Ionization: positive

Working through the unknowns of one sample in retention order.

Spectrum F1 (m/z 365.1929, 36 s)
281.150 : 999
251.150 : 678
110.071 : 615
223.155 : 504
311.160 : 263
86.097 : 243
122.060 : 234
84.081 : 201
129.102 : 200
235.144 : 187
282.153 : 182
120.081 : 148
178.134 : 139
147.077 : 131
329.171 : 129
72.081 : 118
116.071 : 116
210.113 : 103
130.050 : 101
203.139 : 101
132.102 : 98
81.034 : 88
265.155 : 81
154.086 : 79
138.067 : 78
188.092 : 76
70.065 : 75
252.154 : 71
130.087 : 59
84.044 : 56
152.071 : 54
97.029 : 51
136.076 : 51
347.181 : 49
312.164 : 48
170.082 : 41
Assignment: Ion formula probably C15H29N2O8+.

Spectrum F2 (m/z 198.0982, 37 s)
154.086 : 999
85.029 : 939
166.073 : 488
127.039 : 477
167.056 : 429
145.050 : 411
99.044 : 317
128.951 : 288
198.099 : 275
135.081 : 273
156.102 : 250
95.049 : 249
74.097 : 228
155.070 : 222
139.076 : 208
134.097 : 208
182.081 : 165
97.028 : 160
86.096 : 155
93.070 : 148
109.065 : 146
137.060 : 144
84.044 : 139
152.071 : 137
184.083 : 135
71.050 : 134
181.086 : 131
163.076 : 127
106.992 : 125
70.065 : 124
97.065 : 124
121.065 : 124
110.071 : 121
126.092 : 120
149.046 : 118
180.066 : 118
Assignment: Neutral losses: CH5N to 167.056, CH4O to 166.073. Small ions: 167.056 C6H7N4O2+, 166.073 C6H8N5O+, 156.102 C8H14NO2+, 155.070 C8H11O3+, 154.086 C8H12NO2+, 152.071 C8H10NO2+, 127.039 C6H7O3+, 121.065 C8H9O+.

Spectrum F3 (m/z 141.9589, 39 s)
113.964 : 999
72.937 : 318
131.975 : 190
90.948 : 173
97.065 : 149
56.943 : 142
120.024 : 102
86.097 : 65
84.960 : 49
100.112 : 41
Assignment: Reads as inorganic or metal-containing ion.

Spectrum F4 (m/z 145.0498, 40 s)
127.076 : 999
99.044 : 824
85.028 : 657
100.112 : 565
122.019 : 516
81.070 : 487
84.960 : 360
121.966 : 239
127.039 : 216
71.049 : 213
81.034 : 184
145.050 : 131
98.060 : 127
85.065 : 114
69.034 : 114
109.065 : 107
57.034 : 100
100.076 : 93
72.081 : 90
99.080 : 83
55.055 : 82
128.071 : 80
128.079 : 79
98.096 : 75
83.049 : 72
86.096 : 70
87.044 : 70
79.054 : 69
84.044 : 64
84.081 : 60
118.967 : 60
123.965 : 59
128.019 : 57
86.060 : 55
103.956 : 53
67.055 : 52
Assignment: Ion formula probably C6H9O4+.

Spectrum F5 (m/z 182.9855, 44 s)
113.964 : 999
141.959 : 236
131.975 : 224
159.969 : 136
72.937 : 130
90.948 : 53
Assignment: Reads as inorganic or metal-containing ion.

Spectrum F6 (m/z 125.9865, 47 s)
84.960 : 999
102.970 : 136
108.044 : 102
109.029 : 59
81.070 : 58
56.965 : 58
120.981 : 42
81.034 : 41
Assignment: Reads as calcium adduct ion (CaC3H4NO2+).

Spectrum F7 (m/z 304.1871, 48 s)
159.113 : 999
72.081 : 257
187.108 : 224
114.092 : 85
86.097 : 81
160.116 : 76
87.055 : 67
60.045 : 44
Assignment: Tentatively Ser-Val-Val, CC(C)C(NC(=O)C(NC(=O)C(N)CO)C(C)C)C(=O)O or a related isomer (C13H25N3O5, [M+H]+). Class: Polypeptides.
Chance of each structure for C13H25N3O5 [M+H]+: Ser-Val-Val, CC(C)C(NC(=O)C(NC(=O)C(N)CO)C(C)C)C(=O)O 0.66; other 0.34

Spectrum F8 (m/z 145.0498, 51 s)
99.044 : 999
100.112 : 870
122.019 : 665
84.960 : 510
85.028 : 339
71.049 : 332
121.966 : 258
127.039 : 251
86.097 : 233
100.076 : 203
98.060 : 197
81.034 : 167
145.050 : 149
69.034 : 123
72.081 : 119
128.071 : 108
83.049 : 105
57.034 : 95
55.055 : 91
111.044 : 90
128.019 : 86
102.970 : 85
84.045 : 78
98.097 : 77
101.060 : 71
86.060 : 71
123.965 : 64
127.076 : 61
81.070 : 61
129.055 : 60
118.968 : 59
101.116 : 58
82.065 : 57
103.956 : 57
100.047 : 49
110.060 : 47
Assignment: Neutral losses: H2O to 127.039, CH2O2 to 99.044, C2H4O2 to 85.028, C2H2O3 to 71.049. Small ions: 127.039 C6H7O3+, 99.044 C5H7O2+, 85.028 C4H5O2+, 83.049 C5H7O+, 81.034 C5H5O+, 71.049 C4H7O+, 69.034 C4H5O+, 57.034 C3H5O+.
